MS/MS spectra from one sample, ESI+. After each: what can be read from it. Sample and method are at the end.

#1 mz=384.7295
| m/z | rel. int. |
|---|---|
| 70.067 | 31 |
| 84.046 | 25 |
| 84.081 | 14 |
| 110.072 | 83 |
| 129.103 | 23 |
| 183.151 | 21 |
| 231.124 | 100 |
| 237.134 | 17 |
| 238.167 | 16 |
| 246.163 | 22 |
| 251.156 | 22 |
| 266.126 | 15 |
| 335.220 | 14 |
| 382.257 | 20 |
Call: By mass alone: 129.103 C6H13N2O+, 84.081 C5H10N+. Eluted at 161 s.

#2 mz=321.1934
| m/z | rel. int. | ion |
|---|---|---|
| 70.067 | 17 |  |
| 84.045 | 14 | C4H6NO+ |
| 84.082 | 34 |  |
| 86.098 | 14 |  |
| 110.072 | 100 |  |
| 129.104 | 14 |  |
| 166.062 | 27 | C7H8N3O2+ (C9H17NO lost) |
| 175.120 | 32 | C6H15N4O2+ (C10H10O lost) |
| 178.136 | 14 | C12H18O+• |
| 183.112 | 14 | C9H15N2O2+ (C7H10N2O lost) |
| 223.156 | 18 | C11H19N4O+ (C5H6O2 lost) |
| 251.152 | 17 |  |
| 263.138 | 25 | C14H19N2O3+ (C2H6N2 lost) |
| 288.205 | 15 |  |
Call: Tentative composition C16H25N4O3+. This scan alone may not settle the call. (p = 0.66). Eluted at 172 s.
Chance of each structure for C16H24N4O3 [M+H]+: CN=C(N)NCCCCNC(=O)C=Cc1ccc(O)c(OC)c1 (in silico) 0.13; none of these 0.87

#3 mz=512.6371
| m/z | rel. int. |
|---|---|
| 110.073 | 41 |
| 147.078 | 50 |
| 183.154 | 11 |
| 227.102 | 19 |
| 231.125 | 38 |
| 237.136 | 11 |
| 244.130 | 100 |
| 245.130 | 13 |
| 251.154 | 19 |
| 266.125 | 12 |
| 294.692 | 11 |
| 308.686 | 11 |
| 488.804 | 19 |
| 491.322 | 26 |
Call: Not annotated. Eluted at 173 s.

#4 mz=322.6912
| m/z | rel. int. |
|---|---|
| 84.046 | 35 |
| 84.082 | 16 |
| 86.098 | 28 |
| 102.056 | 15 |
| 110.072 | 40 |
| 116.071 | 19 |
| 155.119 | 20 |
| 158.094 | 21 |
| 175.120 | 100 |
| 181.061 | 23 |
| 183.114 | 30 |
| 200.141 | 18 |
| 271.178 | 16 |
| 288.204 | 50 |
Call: By mass alone: 116.071 C5H10NO2+. Eluted at 174 s.

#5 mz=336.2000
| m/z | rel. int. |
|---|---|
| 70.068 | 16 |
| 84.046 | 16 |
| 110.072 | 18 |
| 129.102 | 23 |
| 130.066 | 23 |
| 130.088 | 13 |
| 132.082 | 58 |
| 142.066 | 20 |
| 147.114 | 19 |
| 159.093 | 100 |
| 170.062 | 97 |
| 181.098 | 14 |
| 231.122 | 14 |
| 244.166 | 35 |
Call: By mass alone: 130.066 C9H8N+. Eluted at 183 s.

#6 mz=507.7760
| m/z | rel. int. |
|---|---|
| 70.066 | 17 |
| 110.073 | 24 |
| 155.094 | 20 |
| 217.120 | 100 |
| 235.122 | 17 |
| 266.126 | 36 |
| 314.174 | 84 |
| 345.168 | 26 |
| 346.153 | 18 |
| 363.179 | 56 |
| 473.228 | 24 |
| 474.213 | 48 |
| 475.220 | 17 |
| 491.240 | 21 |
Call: Not annotated. Eluted at 186 s.

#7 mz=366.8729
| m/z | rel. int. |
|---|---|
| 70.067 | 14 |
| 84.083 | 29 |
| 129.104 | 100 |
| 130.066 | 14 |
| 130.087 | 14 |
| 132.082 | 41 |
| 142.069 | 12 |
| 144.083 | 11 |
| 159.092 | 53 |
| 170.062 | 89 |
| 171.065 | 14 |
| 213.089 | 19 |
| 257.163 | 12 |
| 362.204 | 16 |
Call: By mass alone: 159.092 C10H11N2+, 130.087 C6H12NO2+. Eluted at 188 s.

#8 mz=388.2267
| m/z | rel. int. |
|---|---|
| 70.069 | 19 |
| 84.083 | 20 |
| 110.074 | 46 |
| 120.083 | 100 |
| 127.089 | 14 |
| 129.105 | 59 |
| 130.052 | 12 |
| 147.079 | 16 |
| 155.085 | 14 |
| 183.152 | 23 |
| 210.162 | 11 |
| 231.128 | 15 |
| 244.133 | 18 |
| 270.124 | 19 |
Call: Unassigned. Eluted at 204 s.

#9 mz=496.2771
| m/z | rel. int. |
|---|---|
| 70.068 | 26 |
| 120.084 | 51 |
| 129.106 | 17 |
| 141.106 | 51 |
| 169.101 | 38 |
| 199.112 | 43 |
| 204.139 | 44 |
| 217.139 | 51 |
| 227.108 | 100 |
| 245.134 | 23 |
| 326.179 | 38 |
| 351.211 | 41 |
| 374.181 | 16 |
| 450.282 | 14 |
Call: By mass alone: 169.101 C13H13+. Eluted at 244 s.

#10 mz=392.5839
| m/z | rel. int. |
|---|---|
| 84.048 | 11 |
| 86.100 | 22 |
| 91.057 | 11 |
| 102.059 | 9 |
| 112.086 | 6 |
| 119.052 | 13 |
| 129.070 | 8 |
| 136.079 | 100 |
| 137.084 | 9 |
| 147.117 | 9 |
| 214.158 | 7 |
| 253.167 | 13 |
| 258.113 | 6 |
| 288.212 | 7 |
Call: By mass alone: 147.117 C11H15+, 129.070 C10H9+, 112.086 C5H10N3+. Eluted at 247 s.

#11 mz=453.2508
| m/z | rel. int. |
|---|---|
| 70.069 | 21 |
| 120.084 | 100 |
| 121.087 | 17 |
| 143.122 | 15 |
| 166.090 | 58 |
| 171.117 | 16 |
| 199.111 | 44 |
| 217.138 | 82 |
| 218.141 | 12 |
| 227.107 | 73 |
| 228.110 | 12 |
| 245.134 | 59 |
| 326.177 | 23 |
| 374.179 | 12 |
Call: By mass alone: 171.117 C13H15+. Eluted at 276 s.

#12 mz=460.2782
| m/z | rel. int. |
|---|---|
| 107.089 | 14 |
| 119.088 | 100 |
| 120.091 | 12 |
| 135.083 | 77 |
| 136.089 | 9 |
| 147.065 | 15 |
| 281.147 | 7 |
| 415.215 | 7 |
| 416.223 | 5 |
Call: Tentative composition C21H44NNaO6P+. Another ion of the same compound would help confirm this. Some main peaks are unassigned, so the spectrum may be mixed. Eluted at 377 s.

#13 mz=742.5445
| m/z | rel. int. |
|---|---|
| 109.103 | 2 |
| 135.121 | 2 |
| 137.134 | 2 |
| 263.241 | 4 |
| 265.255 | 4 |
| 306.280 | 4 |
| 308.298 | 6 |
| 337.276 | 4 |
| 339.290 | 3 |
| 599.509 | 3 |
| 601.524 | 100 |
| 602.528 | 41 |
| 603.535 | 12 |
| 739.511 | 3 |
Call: Composition C41H77NO8P+; not identified further. Eluted at 579 s.

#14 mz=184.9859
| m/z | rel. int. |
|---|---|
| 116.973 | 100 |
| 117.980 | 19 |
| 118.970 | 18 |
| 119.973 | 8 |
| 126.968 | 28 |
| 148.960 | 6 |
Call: Reads as inorganic or metal-containing ion. (p = 0.80). Eluted at 704 s.

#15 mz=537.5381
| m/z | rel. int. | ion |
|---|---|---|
| 254.254 | 2 |  |
| 281.297 | 12 |  |
| 282.280 | 100 | C18H36NO+ |
| 283.286 | 14 |  |
| 284.287 | 3 |  |
| 299.308 | 21 |  |
| 300.314 | 5 |  |
| 310.313 | 2 |  |
| 535.331 | 1 |  |
| 537.542 | 4 |  |
Call: Tentatively N-[2-(hexadecanoylamino)ethyl]hexadecanamide, CCCCCCCCCCCCCCCC(=O)NCCNC(=O)CCCCCCCCCCCCCCC or a related isomer (C34H68N2O2, [M+H]+). Class: Fatty Acyls. (p = 0.68). Eluted at 719 s.
Chance of each structure for C34H68N2O2 [M+H]+: N-[2-(hexadecanoylamino)ethyl]hexadecanamide, CCCCCCCCCCCCCCCC(=O)NCCNC(=O)CCCCCCCCCCCCCCC 0.68; none of these 0.32

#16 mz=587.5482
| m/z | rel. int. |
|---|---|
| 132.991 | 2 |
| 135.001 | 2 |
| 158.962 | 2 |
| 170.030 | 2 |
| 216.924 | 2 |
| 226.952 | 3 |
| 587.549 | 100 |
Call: Reads as inorganic or metal-containing ion. This scan alone may not settle the call. (p = 0.78). Eluted at 784 s.

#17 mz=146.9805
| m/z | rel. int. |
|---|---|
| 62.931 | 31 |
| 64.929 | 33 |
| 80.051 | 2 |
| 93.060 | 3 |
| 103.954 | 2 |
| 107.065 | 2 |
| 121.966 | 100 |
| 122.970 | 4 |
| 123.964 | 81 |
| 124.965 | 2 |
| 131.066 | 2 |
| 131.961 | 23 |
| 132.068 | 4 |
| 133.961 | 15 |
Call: Reads as inorganic or metal-containing ion. (p = 0.80). Eluted at 787 s.

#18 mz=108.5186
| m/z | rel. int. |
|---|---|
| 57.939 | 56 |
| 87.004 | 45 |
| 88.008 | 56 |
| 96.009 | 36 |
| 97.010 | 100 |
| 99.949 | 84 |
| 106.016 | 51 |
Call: Reads as inorganic or metal-containing ion. This scan alone may not settle the call. (p = 0.78). Eluted at 793 s.

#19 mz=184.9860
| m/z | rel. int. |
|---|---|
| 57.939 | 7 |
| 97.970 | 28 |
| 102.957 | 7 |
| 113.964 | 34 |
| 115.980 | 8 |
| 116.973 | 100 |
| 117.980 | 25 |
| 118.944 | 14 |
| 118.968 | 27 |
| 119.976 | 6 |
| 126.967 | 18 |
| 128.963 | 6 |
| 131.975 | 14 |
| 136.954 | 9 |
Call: Reads as inorganic or metal-containing ion. (p = 0.80). Eluted at 794 s.

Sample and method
Source given for the study: food metagenome
Mass spectrometer: maXis
Sample: method: C18 reverse phase UHPLC, ESI positive, Bruker maXis impact HD; material: Cheese_cow_semi_hard_or_soft; setting: solid material, frozen; extract: ethanol-water (19:1)
Project: GFOP - Food - Beverage - Data set 1
